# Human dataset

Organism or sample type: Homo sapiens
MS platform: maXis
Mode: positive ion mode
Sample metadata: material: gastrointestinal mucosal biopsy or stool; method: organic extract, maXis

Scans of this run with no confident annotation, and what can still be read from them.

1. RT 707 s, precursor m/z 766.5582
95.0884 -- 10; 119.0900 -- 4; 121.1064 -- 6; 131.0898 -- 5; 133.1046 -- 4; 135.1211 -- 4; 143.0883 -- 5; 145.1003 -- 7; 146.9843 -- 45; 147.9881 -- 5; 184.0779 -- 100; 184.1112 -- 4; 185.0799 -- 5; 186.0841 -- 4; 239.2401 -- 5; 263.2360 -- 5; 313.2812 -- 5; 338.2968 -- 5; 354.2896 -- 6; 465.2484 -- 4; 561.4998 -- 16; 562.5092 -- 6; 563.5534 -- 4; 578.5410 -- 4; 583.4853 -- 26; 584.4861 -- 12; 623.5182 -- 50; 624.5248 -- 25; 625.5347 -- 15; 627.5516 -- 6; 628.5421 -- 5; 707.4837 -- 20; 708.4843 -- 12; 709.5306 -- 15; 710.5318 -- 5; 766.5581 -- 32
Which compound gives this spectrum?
Neutral losses: C3H9N to 707.4837, C2H8NO4P to 625.5347. Low-mass fragments fit 145.1003 C11H13+.

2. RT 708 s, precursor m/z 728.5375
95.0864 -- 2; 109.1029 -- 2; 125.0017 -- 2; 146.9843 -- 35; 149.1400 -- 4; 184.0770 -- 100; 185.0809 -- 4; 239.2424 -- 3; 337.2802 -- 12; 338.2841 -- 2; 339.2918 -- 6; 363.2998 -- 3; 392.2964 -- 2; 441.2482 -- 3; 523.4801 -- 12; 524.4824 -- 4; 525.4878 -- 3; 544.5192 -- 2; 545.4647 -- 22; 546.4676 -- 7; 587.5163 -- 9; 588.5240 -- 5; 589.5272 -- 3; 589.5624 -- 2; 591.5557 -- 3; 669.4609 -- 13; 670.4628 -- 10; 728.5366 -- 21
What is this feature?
Ion formula probably C44H75NO5P+. Another ion of the same compound would help confirm this.

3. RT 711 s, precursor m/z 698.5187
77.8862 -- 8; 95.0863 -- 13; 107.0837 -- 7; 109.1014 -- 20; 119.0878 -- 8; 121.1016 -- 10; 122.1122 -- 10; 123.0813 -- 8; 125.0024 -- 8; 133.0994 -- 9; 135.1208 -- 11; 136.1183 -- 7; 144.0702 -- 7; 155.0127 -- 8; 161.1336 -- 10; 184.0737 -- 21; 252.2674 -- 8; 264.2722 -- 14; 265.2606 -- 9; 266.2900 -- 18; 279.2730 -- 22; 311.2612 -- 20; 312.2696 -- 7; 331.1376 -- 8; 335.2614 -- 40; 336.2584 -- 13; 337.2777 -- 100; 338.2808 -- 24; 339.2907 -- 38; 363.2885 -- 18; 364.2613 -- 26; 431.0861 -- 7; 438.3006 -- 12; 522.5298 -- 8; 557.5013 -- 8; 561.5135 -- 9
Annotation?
Low-mass fragments fit 109.1014 C8H13+.
